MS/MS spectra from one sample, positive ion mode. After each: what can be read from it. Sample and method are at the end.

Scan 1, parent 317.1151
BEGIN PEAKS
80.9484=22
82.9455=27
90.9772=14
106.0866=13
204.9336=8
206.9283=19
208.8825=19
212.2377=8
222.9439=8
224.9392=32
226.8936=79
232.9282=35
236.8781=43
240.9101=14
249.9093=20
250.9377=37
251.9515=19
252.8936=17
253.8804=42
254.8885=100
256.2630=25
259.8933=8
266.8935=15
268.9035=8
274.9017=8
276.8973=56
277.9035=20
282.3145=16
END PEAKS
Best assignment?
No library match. Formula: undetermined. Low-mass fragments fit 106.0866 C4H12NO2+. RT = 40 s

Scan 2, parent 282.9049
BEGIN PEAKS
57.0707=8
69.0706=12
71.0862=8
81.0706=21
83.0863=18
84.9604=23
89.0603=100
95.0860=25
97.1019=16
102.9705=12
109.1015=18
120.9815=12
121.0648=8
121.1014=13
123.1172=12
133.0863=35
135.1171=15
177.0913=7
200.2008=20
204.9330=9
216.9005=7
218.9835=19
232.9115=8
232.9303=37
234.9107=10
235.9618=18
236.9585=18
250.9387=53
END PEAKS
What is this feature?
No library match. Formula: undetermined. Low-mass fragments fit 81.0706 C6H9+, 71.0862 C5H11+, 69.0706 C5H9+, 57.0707 C4H9+. RT = 41 s

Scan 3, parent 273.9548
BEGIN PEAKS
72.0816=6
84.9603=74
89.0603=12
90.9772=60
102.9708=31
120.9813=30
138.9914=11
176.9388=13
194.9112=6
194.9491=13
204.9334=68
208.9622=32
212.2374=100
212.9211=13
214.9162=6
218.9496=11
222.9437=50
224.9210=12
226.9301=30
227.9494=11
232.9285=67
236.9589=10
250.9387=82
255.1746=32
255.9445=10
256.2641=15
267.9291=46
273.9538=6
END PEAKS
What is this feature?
Likely inorganic or metal-containing ion. (p = 0.80). RT = 43 s

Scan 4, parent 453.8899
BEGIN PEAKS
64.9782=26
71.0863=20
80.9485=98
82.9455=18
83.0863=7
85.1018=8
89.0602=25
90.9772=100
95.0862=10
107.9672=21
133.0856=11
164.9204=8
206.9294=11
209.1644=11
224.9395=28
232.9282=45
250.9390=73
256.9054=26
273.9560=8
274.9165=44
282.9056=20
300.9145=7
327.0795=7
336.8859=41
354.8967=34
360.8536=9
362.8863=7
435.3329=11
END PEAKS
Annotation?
Likely inorganic or metal-containing ion. (p = 0.80). RT = 43 s

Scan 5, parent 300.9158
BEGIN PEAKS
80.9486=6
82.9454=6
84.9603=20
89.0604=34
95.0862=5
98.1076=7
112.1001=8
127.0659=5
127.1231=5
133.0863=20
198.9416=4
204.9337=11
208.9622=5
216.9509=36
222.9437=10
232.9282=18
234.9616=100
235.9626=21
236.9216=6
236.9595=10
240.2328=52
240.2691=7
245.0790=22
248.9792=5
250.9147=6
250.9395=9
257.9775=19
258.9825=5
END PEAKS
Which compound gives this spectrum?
Likely inorganic or metal-containing ion. (p = 0.80). RT = 36 s

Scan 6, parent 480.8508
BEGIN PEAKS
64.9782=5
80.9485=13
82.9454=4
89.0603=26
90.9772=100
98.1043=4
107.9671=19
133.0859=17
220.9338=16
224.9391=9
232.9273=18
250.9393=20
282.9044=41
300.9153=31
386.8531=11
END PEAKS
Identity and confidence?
Likely inorganic or metal-containing ion. (p = 0.80). RT = 37 s

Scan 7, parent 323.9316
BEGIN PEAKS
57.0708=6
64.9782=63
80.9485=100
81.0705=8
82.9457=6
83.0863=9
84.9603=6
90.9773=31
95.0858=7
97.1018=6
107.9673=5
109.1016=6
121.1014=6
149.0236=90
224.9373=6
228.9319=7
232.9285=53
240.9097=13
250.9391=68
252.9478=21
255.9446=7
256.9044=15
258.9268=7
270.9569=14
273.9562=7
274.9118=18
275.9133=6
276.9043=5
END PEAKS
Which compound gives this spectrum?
Likely inorganic or metal-containing ion. (p = 0.80). RT = 41 s

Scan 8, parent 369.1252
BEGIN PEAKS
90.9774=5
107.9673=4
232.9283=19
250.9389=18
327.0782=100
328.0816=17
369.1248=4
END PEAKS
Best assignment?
Likely 2-Isopropylphenyl diphenyl phosphate, CC(C)c1ccccc1OP(=O)(Oc1ccccc1)Oc1ccccc1 or a close isomer (C21H21O4P, [M+H]+). (p = 0.73). RT = 42 s.
Candidates for C21H21O4P [M+H]+, with the chance of each: 0.26 2-Isopropylphenyl diphenyl phosphate, CC(C)c1ccccc1OP(=O)(Oc1ccccc1)Oc1ccccc1; 0.09 diphenyl (4-propan-2-ylphenyl) phosphate, CC(C)c1ccc(OP(=O)(Oc2ccccc2)Oc2ccccc2)cc1; 0.65 none of these
Annotated peaks: 327.0782 C18H16O4P+ (C3H6 lost); 369.1248 C21H22O4P+ precursor

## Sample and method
Organism: Mus musculus
MS platform: Q Exactive Plus
Sample metadata: material: cells; treatment: imidacloprid; strain: Neuro-2a
Dataset: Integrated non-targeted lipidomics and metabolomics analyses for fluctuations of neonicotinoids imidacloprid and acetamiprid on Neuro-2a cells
